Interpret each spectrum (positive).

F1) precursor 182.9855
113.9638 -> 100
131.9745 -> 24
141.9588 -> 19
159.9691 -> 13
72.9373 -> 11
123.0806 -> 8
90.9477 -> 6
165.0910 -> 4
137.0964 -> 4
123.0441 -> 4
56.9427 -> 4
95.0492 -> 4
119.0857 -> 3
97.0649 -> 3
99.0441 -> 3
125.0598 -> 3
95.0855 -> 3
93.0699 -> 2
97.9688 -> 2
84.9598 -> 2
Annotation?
Likely iron adduct ion: FeC5H7N2O2+. Elutes at 2.7 min.

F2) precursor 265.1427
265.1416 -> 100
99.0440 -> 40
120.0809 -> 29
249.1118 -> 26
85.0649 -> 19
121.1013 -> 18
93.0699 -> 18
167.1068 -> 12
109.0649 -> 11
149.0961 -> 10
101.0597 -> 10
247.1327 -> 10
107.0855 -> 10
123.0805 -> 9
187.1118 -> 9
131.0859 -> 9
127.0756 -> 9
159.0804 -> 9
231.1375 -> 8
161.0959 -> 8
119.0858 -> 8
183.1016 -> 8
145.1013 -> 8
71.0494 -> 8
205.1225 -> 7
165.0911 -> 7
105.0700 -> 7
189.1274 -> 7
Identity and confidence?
Losses from the precursor: H2O to 247.1327, C2H4O2 to 205.1225, C6H10O4 to 119.0858. Fragments with one fitting formula: 121.1013 C9H13+, 120.0809 C8H10N+, 99.0440 C5H7O2+, 93.0699 C7H9+, 85.0649 C5H9O+. Elutes at 2.8 min.

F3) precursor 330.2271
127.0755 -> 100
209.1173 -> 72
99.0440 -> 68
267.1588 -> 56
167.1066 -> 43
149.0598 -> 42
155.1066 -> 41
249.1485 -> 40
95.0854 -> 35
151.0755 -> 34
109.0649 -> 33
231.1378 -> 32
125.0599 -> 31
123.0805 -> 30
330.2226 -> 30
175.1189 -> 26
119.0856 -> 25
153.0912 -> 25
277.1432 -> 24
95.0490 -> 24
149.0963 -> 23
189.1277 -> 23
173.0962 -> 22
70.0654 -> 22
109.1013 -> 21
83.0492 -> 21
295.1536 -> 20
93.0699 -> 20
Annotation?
Fragments: 267.1588 C15H23O4+, 167.1066 C10H15O2+, 155.1066 C9H15O2+, 149.0598 C9H9O2+, 127.0755 C7H11O2+, 99.0440 C5H7O2+. Best ion formula, uncertain: C17H32NO5+. Elutes at 2.8 min.

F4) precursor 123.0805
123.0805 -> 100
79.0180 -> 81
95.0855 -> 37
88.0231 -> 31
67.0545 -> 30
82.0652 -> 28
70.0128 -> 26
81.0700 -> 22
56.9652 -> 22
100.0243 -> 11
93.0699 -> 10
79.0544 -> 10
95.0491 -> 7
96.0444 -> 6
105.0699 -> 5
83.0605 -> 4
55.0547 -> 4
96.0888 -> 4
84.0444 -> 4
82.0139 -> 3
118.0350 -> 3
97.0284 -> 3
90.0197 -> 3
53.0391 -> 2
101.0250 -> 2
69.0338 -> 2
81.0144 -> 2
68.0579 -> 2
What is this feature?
Losses from the precursor: CO to 95.0855, CH2O to 93.0699, C2H2O to 81.0700. Fragment formulas: 95.0855 C7H11+, 81.0700 C6H9+, 79.0180 C5H3O+, 67.0545 C5H7+. Likely formula C8H10O ([M+H]+, ion C8H11O+). Elutes at 2.8 min.

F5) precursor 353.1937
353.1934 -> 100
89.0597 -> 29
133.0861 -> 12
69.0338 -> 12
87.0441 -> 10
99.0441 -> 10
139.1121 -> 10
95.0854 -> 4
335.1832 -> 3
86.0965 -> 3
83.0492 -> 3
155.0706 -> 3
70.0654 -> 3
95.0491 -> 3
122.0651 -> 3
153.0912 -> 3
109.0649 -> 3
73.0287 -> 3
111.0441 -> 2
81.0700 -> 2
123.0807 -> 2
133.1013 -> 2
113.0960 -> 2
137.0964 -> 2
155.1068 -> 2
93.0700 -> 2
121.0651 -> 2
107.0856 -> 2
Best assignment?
Losses from the precursor: H2O to 335.1832. Fragments with one fitting formula: 133.0861 C6H13O3+, 99.0441 C5H7O2+, 89.0597 C4H9O2+, 87.0441 C4H7O2+, 69.0338 C4H5O+. Elutes at 2.8 min.

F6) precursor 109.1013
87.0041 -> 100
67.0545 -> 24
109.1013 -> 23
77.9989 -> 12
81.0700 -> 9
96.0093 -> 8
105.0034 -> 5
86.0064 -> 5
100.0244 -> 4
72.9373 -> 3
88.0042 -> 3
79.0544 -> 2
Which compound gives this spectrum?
Losses from the precursor: C3H6 to 67.0545. Composition C8H13+; not identified further. A better scan would help confirm this. Much of the strong signal is not assigned to this ion. Elutes at 2.8 min.

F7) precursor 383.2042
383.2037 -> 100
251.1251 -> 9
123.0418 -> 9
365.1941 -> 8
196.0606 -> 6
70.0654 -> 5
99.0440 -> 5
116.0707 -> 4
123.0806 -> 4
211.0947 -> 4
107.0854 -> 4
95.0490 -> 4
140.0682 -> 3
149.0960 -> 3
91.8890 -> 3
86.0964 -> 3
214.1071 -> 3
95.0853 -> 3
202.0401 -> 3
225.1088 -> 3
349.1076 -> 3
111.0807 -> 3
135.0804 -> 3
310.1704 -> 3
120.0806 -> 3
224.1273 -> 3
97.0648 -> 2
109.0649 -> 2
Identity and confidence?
Losses from the precursor: H2O to 365.1941. Fragments with one fitting formula: 123.0806 C8H11O+, 116.0707 C5H10NO2+, 107.0854 C8H11+, 99.0440 C5H7O2+, 70.0654 C4H8N+. Elutes at 2.8 min.

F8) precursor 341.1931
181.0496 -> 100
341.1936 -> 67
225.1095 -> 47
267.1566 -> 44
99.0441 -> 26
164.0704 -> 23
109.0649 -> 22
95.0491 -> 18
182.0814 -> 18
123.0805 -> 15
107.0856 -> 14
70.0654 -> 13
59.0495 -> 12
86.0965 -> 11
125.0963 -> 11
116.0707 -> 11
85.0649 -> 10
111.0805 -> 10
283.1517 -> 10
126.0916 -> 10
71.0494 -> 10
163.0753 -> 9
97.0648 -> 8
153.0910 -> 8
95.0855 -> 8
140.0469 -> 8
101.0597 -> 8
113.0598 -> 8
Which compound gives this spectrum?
Fragments with one fitting formula: 123.0805 C8H11O+, 109.0649 C7H9O+, 107.0856 C8H11+, 99.0441 C5H7O2+, 95.0491 C6H7O+. Elutes at 2.8 min.

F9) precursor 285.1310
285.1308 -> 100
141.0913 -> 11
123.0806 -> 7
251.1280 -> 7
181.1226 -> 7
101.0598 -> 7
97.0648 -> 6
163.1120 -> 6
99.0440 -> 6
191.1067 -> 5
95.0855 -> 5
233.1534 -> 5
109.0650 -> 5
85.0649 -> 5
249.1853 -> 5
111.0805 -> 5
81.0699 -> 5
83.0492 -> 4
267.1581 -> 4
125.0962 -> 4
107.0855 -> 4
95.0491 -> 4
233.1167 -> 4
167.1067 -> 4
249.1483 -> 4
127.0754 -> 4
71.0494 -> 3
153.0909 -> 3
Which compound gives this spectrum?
Tentatively the lipid MG 9:1;O2 (C12H22O6, [M+Na]+). Another ion of the same compound would help confirm this. Elutes at 2.8 min.

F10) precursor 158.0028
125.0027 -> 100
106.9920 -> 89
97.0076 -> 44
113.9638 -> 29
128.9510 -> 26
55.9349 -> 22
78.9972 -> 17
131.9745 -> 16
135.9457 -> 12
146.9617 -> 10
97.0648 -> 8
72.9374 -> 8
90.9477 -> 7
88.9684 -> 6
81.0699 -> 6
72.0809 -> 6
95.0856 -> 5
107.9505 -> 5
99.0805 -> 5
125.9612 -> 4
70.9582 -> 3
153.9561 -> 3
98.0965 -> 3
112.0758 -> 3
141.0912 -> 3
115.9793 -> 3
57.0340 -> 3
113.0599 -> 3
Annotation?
Likely iron adduct ion: FeC5H10O2+. A better scan would help confirm this. Elutes at 2.9 min.

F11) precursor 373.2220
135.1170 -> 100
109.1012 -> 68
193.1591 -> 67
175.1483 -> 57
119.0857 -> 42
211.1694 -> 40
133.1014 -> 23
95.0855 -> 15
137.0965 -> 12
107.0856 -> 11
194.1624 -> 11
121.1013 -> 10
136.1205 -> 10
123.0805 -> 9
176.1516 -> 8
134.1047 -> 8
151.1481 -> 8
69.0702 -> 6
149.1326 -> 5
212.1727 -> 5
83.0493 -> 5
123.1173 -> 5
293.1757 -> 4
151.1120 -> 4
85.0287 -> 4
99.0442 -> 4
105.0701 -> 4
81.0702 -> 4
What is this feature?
Losses from the precursor: C6H10O5 to 211.1694, C6H12O6 to 193.1591. Main product ions: 211.1694 C13H23O2+, 193.1591 C13H21O+, 175.1483 C13H19+, 135.1170 C10H15+, 119.0857 C9H11+, 109.1012 C8H13+. Likely formula C19H32O7 ([M+H]+, ion C19H33O7+). Class: Fatty Acyls. Elutes at 2.9 min.
Chance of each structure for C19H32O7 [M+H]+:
CC1=CC(=O)CC(C)(C)C1CCC(C)OC1OC(CO)C(O)C(O)C1O (0.12)
other (0.88)

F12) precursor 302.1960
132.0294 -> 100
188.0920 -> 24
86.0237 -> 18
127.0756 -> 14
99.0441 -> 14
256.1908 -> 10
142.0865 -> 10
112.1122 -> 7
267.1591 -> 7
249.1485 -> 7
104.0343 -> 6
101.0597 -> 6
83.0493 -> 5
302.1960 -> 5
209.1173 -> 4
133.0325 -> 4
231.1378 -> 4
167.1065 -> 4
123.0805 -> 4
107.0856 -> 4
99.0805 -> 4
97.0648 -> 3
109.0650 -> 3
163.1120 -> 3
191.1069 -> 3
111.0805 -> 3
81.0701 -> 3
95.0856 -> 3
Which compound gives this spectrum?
Losses from the precursor: CH2O2 to 256.1908. Likely formula C15H27NO5 ([M+H]+, ion C15H28NO5+). Elutes at 2.9 min.

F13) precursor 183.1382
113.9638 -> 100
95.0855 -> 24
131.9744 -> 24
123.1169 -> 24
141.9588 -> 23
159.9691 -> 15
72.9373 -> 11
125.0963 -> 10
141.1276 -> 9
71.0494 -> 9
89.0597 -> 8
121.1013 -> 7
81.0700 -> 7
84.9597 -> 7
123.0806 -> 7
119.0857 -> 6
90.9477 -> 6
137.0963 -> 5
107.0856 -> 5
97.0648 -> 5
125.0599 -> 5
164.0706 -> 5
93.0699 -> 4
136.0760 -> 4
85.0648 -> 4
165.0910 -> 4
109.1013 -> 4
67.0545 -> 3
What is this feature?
Losses from the precursor: C2H4O2 to 123.1169. Peaks explained: 123.1169 C9H15+, 95.0855 C7H11+. Likely formula C11H18O2 ([M+H]+, ion C11H19O2+). Much of the strong signal is not assigned to this ion. Elutes at 2.9 min.

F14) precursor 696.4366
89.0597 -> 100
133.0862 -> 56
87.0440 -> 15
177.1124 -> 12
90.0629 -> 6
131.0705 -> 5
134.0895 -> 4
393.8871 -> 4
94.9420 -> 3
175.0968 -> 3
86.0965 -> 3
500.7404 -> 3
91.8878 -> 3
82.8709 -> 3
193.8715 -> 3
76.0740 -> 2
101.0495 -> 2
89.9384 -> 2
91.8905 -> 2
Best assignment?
Fragment formulas: 133.0862 C6H13O3+, 89.0597 C4H9O2+, 87.0440 C4H7O2+. [M+NH4]+ of C30H62O16, probably HO-PEG15-OH, OCCOCCOCCOCCOCCOCCOCCOCCOCCOCCOCCOCCOCCOCCOCCO. Class: Organooxygen compounds. Elutes at 2.9 min.
Chance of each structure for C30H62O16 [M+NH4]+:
HO-PEG15-OH, OCCOCCOCCOCCOCCOCCOCCOCCOCCOCCOCCOCCOCCOCCOCCO (0.88)
other (0.12)

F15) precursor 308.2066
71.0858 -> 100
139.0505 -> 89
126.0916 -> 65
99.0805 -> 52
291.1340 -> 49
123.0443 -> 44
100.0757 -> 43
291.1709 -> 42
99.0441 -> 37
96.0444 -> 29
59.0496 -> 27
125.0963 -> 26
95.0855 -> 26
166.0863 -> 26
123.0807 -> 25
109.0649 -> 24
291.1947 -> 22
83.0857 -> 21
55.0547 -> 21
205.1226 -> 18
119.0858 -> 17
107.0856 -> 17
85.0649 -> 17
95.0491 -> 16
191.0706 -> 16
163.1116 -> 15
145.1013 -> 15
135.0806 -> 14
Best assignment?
Best ion formula, uncertain: C14H30NO6+. A better scan would help confirm this. Elutes at 2.9 min.

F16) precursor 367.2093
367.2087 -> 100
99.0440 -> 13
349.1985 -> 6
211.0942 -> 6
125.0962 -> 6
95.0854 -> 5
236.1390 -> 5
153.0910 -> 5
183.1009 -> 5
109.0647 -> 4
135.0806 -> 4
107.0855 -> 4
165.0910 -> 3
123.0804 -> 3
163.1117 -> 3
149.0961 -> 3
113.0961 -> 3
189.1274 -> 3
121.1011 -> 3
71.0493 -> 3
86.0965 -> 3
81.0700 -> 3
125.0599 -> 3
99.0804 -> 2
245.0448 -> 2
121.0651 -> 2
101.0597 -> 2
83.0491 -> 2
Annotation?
Losses from the precursor: H2O to 349.1985. Fragments with one fitting formula: 135.0806 C9H11O+, 125.0962 C8H13O+, 109.0647 C7H9O+, 99.0440 C5H7O2+, 95.0854 C7H11+. Elutes at 3.0 min.

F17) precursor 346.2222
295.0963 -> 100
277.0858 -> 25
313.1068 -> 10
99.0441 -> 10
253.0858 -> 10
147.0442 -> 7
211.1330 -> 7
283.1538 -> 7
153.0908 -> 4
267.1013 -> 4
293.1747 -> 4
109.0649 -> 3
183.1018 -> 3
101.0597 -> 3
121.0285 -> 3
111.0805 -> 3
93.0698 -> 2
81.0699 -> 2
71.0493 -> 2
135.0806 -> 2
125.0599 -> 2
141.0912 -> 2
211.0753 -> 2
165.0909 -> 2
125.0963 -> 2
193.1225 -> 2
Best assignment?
Assigned ions: 283.1538 C15H23O5+, 211.1330 C12H19O3+, 147.0442 C9H7O2+, 99.0441 C5H7O2+. Likely formula C17H28O6 ([M+NH4]+, ion C17H32NO6+). Much of the strong signal is not assigned to this ion. Elutes at 3.0 min.

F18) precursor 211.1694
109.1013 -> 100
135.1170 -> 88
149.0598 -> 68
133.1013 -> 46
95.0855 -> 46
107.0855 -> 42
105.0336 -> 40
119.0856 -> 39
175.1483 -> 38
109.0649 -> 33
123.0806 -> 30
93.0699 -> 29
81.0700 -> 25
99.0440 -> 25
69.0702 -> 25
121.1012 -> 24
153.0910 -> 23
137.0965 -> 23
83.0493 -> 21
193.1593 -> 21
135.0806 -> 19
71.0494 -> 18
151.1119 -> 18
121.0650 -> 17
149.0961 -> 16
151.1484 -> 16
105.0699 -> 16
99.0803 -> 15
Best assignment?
Losses from the precursor: H2O to 193.1593, 2 H2O to 175.1483, C2H4O2 to 151.1484. Peaks explained: 135.1170 C10H15+, 133.1013 C10H13+, 109.1013 C8H13+, 95.0855 C7H11+. Likely formula C13H22O2 ([M+H]+, ion C13H23O2+). Elutes at 3.0 min.

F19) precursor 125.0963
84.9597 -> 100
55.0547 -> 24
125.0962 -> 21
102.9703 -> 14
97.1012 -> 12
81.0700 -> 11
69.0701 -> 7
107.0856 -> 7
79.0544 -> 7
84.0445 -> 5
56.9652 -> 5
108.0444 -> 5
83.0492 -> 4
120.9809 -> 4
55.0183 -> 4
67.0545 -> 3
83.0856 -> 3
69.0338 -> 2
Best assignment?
Losses from the precursor: CO to 97.1012. Assigned ions: 107.0856 C8H11+, 97.1012 C7H13+, 81.0700 C6H9+, 79.0544 C6H7+, 69.0701 C5H9+, 55.0547 C4H7+. Likely formula C8H12O ([M+H]+, ion C8H13O+). Much of the strong signal is not assigned to this ion. Elutes at 3.0 min.
